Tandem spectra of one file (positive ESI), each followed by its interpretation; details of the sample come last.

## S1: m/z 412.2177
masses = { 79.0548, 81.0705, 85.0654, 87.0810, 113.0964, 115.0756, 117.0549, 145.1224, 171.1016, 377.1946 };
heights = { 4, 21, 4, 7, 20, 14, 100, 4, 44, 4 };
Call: Ion C17H34NO10+, likely [M+NH4]+ of C17H30O10; structure open. It comes off at 513 s.
Peaks:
171.1016 C9H15O3+
117.0549 C5H9O3+
115.0756 C6H11O2+
113.0964 C7H13O+
87.0810 C5H11O+
81.0705 C6H9+

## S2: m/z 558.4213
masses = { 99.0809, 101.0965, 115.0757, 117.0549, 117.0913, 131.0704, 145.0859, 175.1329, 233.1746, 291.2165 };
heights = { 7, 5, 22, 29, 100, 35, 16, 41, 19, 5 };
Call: [M+NH4]+ of C27H56O10; a weak lead is PPG (9), CC(O)COC(C)COC(C)COC(C)COC(C)COC(C)COC(C)COC(C)COC(C)CO or something close to it. It comes off at 516 s.
Peaks:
291.2165 C15H31O5+
233.1746 C12H25O4+
175.1329 C9H19O3+
145.0859 C7H13O3+
131.0704 C6H11O3+
117.0913 C6H13O2+
117.0549 C5H9O3+
115.0757 C6H11O2+
101.0965 C6H13O+
99.0809 C6H11O+
Possible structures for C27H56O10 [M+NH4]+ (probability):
0.48 PPG (9), CC(O)COC(C)COC(C)COC(C)COC(C)COC(C)COC(C)COC(C)COC(C)CO
0.52 something else

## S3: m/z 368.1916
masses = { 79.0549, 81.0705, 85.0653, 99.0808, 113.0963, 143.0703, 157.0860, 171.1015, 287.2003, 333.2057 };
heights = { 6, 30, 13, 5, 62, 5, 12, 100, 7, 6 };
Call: Ion C15H30NO9+, likely [M+NH4]+ of C15H26O9; structure open. It comes off at 517 s.
Peaks:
171.1015 C9H15O3+ (C6H15NO6 lost)
157.0860 C8H13O3+
143.0703 C7H11O3+
113.0963 C7H13O+
99.0808 C6H11O+
85.0653 C5H9O+
81.0705 C6H9+
79.0549 C6H7+
Possible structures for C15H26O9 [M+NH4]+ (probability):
0.15 2,2-bis(ethoxycarbonyloxymethyl)butyl ethyl carbonate, CCOC(=O)OCC(CC)(COC(=O)OCC)COC(=O)OCC
0.85 something else

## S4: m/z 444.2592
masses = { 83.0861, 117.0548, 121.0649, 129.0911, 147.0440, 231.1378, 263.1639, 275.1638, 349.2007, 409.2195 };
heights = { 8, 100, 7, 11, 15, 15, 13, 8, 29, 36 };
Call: Ion C22H38NO8+, likely [M+NH4]+ of C22H34O8; structure open. It comes off at 520 s.
Peaks:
349.2007 C20H29O5+ (C2H9NO3 lost)
263.1639 C16H23O3+ (C6H15NO5 lost)
231.1378 C15H19O2+
147.0440 C9H7O2+
129.0911 C7H13O2+
121.0649 C8H9O+
117.0548 C5H9O3+
83.0861 C6H11+

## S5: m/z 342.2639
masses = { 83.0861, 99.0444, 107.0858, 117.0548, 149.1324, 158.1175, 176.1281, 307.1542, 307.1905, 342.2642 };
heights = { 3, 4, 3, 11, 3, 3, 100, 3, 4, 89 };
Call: Tentative composition C19H36NO4+. It comes off at 522 s.
Peaks:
342.2642 precursor
176.1281 C8H18NO3+ (C11H18O lost)
117.0548 C5H9O3+
99.0444 C5H7O2+
Possible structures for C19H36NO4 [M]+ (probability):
0.12 CCCCCCCCC=CC(=O)OC(CC[N+](C)(C)C)CC(=O)O (in silico)
0.88 something else

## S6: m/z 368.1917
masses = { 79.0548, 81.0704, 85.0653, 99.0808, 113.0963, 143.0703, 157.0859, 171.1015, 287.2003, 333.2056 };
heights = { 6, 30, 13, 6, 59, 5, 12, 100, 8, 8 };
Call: Ion C15H30NO9+, likely [M+NH4]+ of C15H26O9; structure open. It comes off at 523 s.
Peaks:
171.1015 C9H15O3+ (C6H15NO6 lost)
157.0859 C8H13O3+
143.0703 C7H11O3+
113.0963 C7H13O+
99.0808 C6H11O+
85.0653 C5H9O+
81.0704 C6H9+
79.0548 C6H7+
Possible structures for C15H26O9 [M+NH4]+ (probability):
0.15 2,2-bis(ethoxycarbonyloxymethyl)butyl ethyl carbonate, CCOC(=O)OCC(CC)(COC(=O)OCC)COC(=O)OCC
0.85 something else

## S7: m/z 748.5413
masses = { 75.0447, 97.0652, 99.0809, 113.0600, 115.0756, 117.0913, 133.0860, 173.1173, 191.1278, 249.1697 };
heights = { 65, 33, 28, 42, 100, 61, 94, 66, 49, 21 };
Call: Ion C36H78NO14+, likely [M+NH4]+ of C36H74O14; structure open. It comes off at 523 s.
Peaks:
249.1697 C12H25O5+
191.1278 C9H19O4+
173.1173 C9H17O3+
117.0913 C6H13O2+
115.0756 C6H11O2+
113.0600 C6H9O2+
99.0809 C6H11O+
97.0652 C6H9O+
75.0447 C3H7O2+

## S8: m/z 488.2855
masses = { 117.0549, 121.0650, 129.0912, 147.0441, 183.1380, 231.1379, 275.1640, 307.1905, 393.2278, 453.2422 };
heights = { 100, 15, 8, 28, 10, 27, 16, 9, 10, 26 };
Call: Ion C24H42NO9+, likely [M+NH4]+ of C24H38O9; structure open. It comes off at 526 s.
Peaks:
393.2278 C22H33O6+ (C2H9NO3 lost)
307.1905 C18H27O4+ (C6H15NO5 lost)
231.1379 C15H19O2+
183.1380 C11H19O2+
147.0441 C9H7O2+
129.0912 C7H13O2+
121.0650 C8H9O+
117.0549 C5H9O3+

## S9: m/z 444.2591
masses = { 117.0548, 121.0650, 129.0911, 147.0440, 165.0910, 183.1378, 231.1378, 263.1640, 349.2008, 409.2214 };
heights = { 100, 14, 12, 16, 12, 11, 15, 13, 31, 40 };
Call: Ion C22H38NO8+, likely [M+NH4]+ of C22H34O8; structure open. It comes off at 526 s.
Peaks:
409.2214 C22H33O7+ (H2O + NH3 lost)
349.2008 C20H29O5+ (C2H9NO3 lost)
263.1640 C16H23O3+ (C6H15NO5 lost)
231.1378 C15H19O2+
183.1378 C11H19O2+
165.0910 C10H13O2+
147.0440 C9H7O2+
129.0911 C7H13O2+
121.0650 C8H9O+
117.0548 C5H9O3+

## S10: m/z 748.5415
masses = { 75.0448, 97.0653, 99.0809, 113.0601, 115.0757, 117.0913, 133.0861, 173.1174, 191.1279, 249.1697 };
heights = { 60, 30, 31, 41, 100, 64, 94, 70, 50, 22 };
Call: Ion C36H78NO14+, likely [M+NH4]+ of C36H74O14; structure open. It comes off at 528 s.
Peaks:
249.1697 C12H25O5+
191.1279 C9H19O4+
173.1174 C9H17O3+
117.0913 C6H13O2+
115.0757 C6H11O2+
113.0601 C6H9O2+
99.0809 C6H11O+
97.0653 C6H9O+
75.0448 C3H7O2+

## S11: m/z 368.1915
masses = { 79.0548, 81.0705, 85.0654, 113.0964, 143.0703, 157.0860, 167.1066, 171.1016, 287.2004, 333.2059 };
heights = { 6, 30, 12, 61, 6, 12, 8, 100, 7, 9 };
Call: Ion C15H30NO9+, likely [M+NH4]+ of C15H26O9; structure open. It comes off at 529 s.
Peaks:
171.1016 C9H15O3+ (C6H15NO6 lost)
167.1066 C10H15O2+
157.0860 C8H13O3+
143.0703 C7H11O3+
113.0964 C7H13O+
85.0654 C5H9O+
81.0705 C6H9+
79.0548 C6H7+
Possible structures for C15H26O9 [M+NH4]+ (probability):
0.15 2,2-bis(ethoxycarbonyloxymethyl)butyl ethyl carbonate, CCOC(=O)OCC(CC)(COC(=O)OCC)COC(=O)OCC
0.85 something else

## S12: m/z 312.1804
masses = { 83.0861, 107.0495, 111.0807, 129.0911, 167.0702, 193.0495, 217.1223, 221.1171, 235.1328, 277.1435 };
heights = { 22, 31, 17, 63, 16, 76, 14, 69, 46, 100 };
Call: Ion C16H26NO5+, likely [M+NH4]+ of C16H22O5; structure open. It comes off at 533 s.
Peaks:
277.1435 C16H21O4+ (H2O + NH3 lost)
235.1328 C14H19O3+ (C2H7NO2 lost)
221.1171 C13H17O3+ (C3H9NO2 lost)
217.1223 C14H17O2+ (C2H9NO3 lost)
167.0702 C9H11O3+ (C7H15NO2 lost)
129.0911 C7H13O2+ (C9H13NO3 lost)
111.0807 C7H11O+
107.0495 C7H7O+
83.0861 C6H11+

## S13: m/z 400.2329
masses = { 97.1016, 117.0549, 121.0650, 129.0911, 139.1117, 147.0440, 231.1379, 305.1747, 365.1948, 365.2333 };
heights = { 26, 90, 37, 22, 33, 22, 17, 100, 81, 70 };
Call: Ion C20H34NO7+, likely [M+NH4]+ of C20H30O7; structure open. It comes off at 533 s.
Peaks:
305.1747 C18H25O4+ (C2H9NO3 lost)
147.0440 C9H7O2+
139.1117 C9H15O+
129.0911 C7H13O2+
121.0650 C8H9O+
117.0549 C5H9O3+
97.1016 C7H13+

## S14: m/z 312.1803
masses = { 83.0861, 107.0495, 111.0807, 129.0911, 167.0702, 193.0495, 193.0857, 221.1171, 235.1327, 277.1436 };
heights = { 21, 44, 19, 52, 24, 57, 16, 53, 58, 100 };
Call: Ion C16H26NO5+, likely [M+NH4]+ of C16H22O5; structure open. It comes off at 539 s.
Peaks:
277.1436 C16H21O4+ (H2O + NH3 lost)
235.1327 C14H19O3+ (C2H7NO2 lost)
221.1171 C13H17O3+ (C3H9NO2 lost)
193.0857 C11H13O3+ (C5H13NO2 lost)
167.0702 C9H11O3+ (C7H15NO2 lost)
129.0911 C7H13O2+ (C9H13NO3 lost)
111.0807 C7H11O+
107.0495 C7H7O+
83.0861 C6H11+

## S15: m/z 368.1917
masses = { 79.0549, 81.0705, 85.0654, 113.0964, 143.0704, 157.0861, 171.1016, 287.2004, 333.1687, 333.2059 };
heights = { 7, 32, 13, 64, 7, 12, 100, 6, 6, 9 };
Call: Ion C15H30NO9+, likely [M+NH4]+ of C15H26O9; structure open. It comes off at 543 s.
Peaks:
171.1016 C9H15O3+ (C6H15NO6 lost)
157.0861 C8H13O3+
143.0704 C7H11O3+
113.0964 C7H13O+
85.0654 C5H9O+
81.0705 C6H9+
79.0549 C6H7+
Possible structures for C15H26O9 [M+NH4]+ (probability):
0.15 2,2-bis(ethoxycarbonyloxymethyl)butyl ethyl carbonate, CCOC(=O)OCC(CC)(COC(=O)OCC)COC(=O)OCC
0.85 something else

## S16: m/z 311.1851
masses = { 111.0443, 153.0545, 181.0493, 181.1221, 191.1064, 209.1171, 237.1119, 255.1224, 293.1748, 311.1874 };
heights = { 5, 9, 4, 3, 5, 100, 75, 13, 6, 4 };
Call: Tentative composition C17H27O5+. It comes off at 545 s.
Peaks:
311.1874 precursor
293.1748 C17H25O4+ (H2O lost)
255.1224 C13H19O5+ (C4H8 lost)
237.1119 C13H17O4+ (C4H10O lost)
209.1171 C12H17O3+ (C5H10O2 lost)
191.1064 C12H15O2+ (C5H12O3 lost)
181.0493 C9H9O4+ (C8H18O lost)
153.0545 C8H9O3+ (C9H18O2 lost)
111.0443 C6H7O2+

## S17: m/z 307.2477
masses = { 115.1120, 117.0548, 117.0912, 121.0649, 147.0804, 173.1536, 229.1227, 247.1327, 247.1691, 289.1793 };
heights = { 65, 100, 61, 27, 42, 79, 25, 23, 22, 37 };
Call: Tentative composition C16H35O5+. It comes off at 550 s.
Peaks:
173.1536 C10H21O2+ (C6H14O3 lost)
121.0649 C8H9O+ (C8H26O4 lost)
117.0912 C6H13O2+ (C10H22O3 lost)
117.0548 C5H9O3+ (C11H26O2 lost)
115.1120 C7H15O+ (C9H20O4 lost)

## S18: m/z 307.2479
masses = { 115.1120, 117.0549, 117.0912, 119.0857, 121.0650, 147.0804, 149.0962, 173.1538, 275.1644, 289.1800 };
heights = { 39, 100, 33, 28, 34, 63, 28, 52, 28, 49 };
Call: Tentative composition C16H35O5+. It comes off at 556 s.

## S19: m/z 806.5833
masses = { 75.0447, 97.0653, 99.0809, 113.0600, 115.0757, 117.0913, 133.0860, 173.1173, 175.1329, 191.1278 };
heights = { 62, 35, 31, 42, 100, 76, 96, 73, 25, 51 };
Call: Ion C39H84NO15+, likely [M+NH4]+ of C39H80O15; structure open. It comes off at 557 s.
Peaks:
191.1278 C9H19O4+
175.1329 C9H19O3+
173.1173 C9H17O3+
117.0913 C6H13O2+
115.0757 C6H11O2+
113.0600 C6H9O2+
99.0809 C6H11O+
97.0653 C6H9O+
75.0447 C3H7O2+

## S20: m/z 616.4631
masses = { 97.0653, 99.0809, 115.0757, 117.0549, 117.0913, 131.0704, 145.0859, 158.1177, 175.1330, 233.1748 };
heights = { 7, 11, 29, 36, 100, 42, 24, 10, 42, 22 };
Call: [M+NH4]+ of C30H62O11; best candidate, uncertain: PPG (10), CC(O)COC(C)COC(C)COC(C)COC(C)COC(C)COC(C)COC(C)COC(C)COC(C)CO. It comes off at 558 s.
Peaks:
233.1748 C12H25O4+
175.1330 C9H19O3+
158.1177 C8H16NO2+
145.0859 C7H13O3+
131.0704 C6H11O3+
117.0913 C6H13O2+
117.0549 C5H9O3+
115.0757 C6H11O2+
99.0809 C6H11O+
97.0653 C6H9O+
Possible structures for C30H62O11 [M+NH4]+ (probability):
0.53 PPG (10), CC(O)COC(C)COC(C)COC(C)COC(C)COC(C)COC(C)COC(C)COC(C)COC(C)CO
0.47 something else

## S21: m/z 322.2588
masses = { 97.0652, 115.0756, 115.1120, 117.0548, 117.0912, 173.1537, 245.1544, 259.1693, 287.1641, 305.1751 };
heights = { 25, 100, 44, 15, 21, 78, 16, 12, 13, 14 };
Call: Ion C16H36NO5+, likely [M+NH4]+ of C16H32O5; structure open. It comes off at 566 s.
Peaks:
173.1537 C10H21O2+ (C6H15NO3 lost)
117.0912 C6H13O2+
117.0548 C5H9O3+
115.1120 C7H15O+
115.0756 C6H11O2+
97.0652 C6H9O+

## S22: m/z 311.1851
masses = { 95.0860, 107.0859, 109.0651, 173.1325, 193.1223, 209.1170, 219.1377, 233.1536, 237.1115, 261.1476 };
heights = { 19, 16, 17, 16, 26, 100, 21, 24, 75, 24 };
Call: Ion C17H27O5+, likely [M+H]+ of C17H26O5; structure open. It comes off at 569 s.
Peaks:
237.1115 C13H17O4+ (C4H10O lost)
233.1536 C15H21O2+ (C2H6O3 lost)
219.1377 C14H19O2+ (C3H8O3 lost)
209.1170 C12H17O3+ (C5H10O2 lost)
193.1223 C12H17O2+ (C5H10O3 lost)
173.1325 C13H17+ (C4H10O5 lost)
109.0651 C7H9O+
107.0859 C8H11+
95.0860 C7H11+

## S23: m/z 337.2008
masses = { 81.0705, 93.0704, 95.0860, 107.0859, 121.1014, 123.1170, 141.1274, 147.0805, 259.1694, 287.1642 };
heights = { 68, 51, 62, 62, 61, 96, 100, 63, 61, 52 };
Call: Ion C19H29O5+, likely [M+H]+ of C19H28O5; structure open. It comes off at 572 s.
Peaks:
287.1642 C18H23O3+ (CH6O2 lost)
259.1694 C17H23O2+ (C2H6O3 lost)
147.0805 C10H11O+ (C9H18O4 lost)
141.1274 C9H17O+ (C10H12O4 lost)
123.1170 C9H15+
107.0859 C8H11+
95.0860 C7H11+
93.0704 C7H9+
81.0705 C6H9+
Possible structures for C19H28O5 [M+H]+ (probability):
0.06 miliusane I, COC1CC(=O)C2(CC(=O)OC2C=C(C)CCC=C(C)C)CC1O
0.04 CC(=O)OC1CC2C(C)(C)CCCC2(C)C2C1=COC2OC(C)=O
0.90 something else

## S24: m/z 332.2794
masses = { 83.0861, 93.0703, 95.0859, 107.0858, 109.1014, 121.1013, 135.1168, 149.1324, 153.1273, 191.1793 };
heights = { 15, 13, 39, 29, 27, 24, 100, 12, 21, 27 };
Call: Ion C18H38NO4+, likely [M+NH4]+ of C18H34O4; structure open. It comes off at 573 s.
Peaks:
153.1273 C10H17O+ (C8H21NO3 lost)
149.1324 C11H17+ (C7H21NO4 lost)
135.1168 C10H15+ (C8H23NO4 lost)
109.1014 C8H13+
107.0858 C8H11+
95.0859 C7H11+
93.0703 C7H9+
83.0861 C6H11+
Possible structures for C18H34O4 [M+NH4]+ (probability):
0.29 CC(C)CC(C)(C#CC(C)(CC(C)C)OCCO)OCCO
0.71 something else

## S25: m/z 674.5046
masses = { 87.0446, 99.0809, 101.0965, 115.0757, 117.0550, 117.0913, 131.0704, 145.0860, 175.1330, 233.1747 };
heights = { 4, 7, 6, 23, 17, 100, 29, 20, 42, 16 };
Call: [M+NH4]+ of C33H68O12; best candidate, uncertain: PPG (11), CC(O)COC(C)COC(C)COC(C)COC(C)COC(C)COC(C)COC(C)COC(C)COC(C)COC(C)CO. It comes off at 575 s.
Peaks:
233.1747 C12H25O4+
175.1330 C9H19O3+
145.0860 C7H13O3+
131.0704 C6H11O3+
117.0913 C6H13O2+
117.0550 C5H9O3+
115.0757 C6H11O2+
101.0965 C6H13O+
99.0809 C6H11O+
87.0446 C4H7O2+
Possible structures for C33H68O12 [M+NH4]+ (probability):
0.69 PPG (11), CC(O)COC(C)COC(C)COC(C)COC(C)COC(C)COC(C)COC(C)COC(C)COC(C)COC(C)CO
0.31 something else

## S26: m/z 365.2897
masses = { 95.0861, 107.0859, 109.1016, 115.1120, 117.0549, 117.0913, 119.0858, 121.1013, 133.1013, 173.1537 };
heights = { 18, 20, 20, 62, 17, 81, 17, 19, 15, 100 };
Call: Ion C19H41O6+, likely [M+H]+ of C19H40O6; structure open. It comes off at 576 s.
Peaks:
173.1537 C10H21O2+ (C9H20O4 lost)
119.0858 C9H11+
117.0913 C6H13O2+
117.0549 C5H9O3+
115.1120 C7H15O+
109.1016 C8H13+
107.0859 C8H11+
95.0861 C7H11+

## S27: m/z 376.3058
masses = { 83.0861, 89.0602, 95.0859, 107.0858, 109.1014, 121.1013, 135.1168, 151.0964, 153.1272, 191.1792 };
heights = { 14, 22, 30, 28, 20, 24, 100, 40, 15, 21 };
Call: Ion C20H42NO5+, likely [M+NH4]+ of C20H38O5; structure open. It comes off at 576 s.
Peaks:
191.1792 C14H23+ (C6H19NO5 lost)
153.1272 C10H17O+
151.0964 C6H15O4+
135.1168 C10H15+
109.1014 C8H13+
107.0858 C8H11+
95.0859 C7H11+
83.0861 C6H11+

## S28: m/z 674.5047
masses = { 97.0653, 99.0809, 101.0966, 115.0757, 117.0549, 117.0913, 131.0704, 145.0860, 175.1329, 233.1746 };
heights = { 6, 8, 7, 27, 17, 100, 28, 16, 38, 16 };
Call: [M+NH4]+ of C33H68O12; best candidate, uncertain: PPG (11), CC(O)COC(C)COC(C)COC(C)COC(C)COC(C)COC(C)COC(C)COC(C)COC(C)COC(C)CO. It comes off at 581 s.
Peaks:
233.1746 C12H25O4+
175.1329 C9H19O3+
145.0860 C7H13O3+
131.0704 C6H11O3+
117.0913 C6H13O2+
117.0549 C5H9O3+
115.0757 C6H11O2+
101.0966 C6H13O+
99.0809 C6H11O+
97.0653 C6H9O+
Possible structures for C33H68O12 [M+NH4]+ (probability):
0.69 PPG (11), CC(O)COC(C)COC(C)COC(C)COC(C)COC(C)COC(C)COC(C)COC(C)COC(C)COC(C)CO
0.31 something else

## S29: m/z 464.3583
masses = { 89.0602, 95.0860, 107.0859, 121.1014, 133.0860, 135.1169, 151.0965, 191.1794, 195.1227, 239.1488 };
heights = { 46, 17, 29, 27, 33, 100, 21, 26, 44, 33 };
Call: Ion C24H50NO7+, likely [M+NH4]+ of C24H46O7; structure open. It comes off at 584 s.
Peaks:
239.1488 C10H23O6+
195.1227 C8H19O5+
191.1794 C14H23+
151.0965 C6H15O4+
135.1169 C10H15+
107.0859 C8H11+
95.0860 C7H11+

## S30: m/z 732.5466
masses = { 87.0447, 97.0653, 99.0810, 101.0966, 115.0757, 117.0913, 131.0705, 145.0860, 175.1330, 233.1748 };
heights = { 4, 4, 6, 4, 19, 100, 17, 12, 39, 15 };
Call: [M+NH4]+ of C36H74O13, probably PPG (12), CC(O)COC(C)COC(C)COC(C)COC(C)COC(C)COC(C)COC(C)COC(C)COC(C)COC(C)COC(C)CO. It comes off at 588 s.
Peaks:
233.1748 C12H25O4+
175.1330 C9H19O3+
145.0860 C7H13O3+
131.0705 C6H11O3+
117.0913 C6H13O2+
115.0757 C6H11O2+
101.0966 C6H13O+
99.0810 C6H11O+
97.0653 C6H9O+
Possible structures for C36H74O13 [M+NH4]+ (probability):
0.89 PPG (12), CC(O)COC(C)COC(C)COC(C)COC(C)COC(C)COC(C)COC(C)COC(C)COC(C)COC(C)COC(C)CO
0.11 something else

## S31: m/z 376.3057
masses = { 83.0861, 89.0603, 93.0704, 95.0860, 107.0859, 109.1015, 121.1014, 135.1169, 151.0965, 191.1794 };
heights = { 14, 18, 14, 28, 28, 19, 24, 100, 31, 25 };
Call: Ion C20H42NO5+, likely [M+NH4]+ of C20H38O5; structure open. It comes off at 589 s.
Peaks:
191.1794 C14H23+ (C6H19NO5 lost)
151.0965 C6H15O4+
135.1169 C10H15+
109.1015 C8H13+
107.0859 C8H11+
95.0860 C7H11+
93.0704 C7H9+
83.0861 C6H11+

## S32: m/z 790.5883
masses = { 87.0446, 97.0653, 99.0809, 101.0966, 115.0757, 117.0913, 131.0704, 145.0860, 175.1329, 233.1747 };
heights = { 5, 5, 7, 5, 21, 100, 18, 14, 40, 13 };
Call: [M+NH4]+ of C39H80O14, probably CC(O)COC(C)COC(C)COC(C)COC(C)COC(C)COC(C)COC(C)COC(C)COC(C)COC(C)COC(C)COC(C)CO. It comes off at 602 s.
Peaks:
233.1747 C12H25O4+
175.1329 C9H19O3+
145.0860 C7H13O3+
131.0704 C6H11O3+
117.0913 C6H13O2+
115.0757 C6H11O2+
101.0966 C6H13O+
99.0809 C6H11O+
97.0653 C6H9O+
87.0446 C4H7O2+
Possible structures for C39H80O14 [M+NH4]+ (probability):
0.75 CC(O)COC(C)COC(C)COC(C)COC(C)COC(C)COC(C)COC(C)COC(C)COC(C)COC(C)COC(C)COC(C)CO
0.25 something else

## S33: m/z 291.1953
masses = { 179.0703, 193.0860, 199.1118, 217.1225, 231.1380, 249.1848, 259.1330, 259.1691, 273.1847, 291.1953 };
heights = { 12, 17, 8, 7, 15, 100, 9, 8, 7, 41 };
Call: Composition C18H27O3+; not identified further. A better scan would help confirm this. It comes off at 605 s.
Peaks:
291.1953 precursor
273.1847 C18H25O2+ (H2O lost)
259.1691 C17H23O2+ (CH4O lost)
249.1848 C16H25O2+ (C2H2O lost)
231.1380 C15H19O2+ (C3H8O lost)
217.1225 C14H17O2+ (C4H10O lost)
193.0860 C11H13O3+ (C7H14 lost)
179.0703 C10H11O3+ (C8H16 lost)

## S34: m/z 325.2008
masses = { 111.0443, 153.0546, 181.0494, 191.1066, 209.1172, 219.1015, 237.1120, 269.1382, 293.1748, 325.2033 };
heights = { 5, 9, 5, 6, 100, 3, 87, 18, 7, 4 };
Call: Ion C18H29O5+, likely [M+H]+ of C18H28O5; structure open. It comes off at 605 s.
Peaks:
325.2033 precursor
293.1748 C17H25O4+ (CH4O lost)
269.1382 C14H21O5+ (C4H8 lost)
237.1120 C13H17O4+ (C5H12O lost)
209.1172 C12H17O3+ (C6H12O2 lost)
191.1066 C12H15O2+ (C6H14O3 lost)
181.0494 C9H9O4+ (C9H20O lost)
153.0546 C8H9O3+ (C10H20O2 lost)
111.0443 C6H7O2+

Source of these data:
Source given for the study: environmental samples
MS platform: Q Exactive
Preparation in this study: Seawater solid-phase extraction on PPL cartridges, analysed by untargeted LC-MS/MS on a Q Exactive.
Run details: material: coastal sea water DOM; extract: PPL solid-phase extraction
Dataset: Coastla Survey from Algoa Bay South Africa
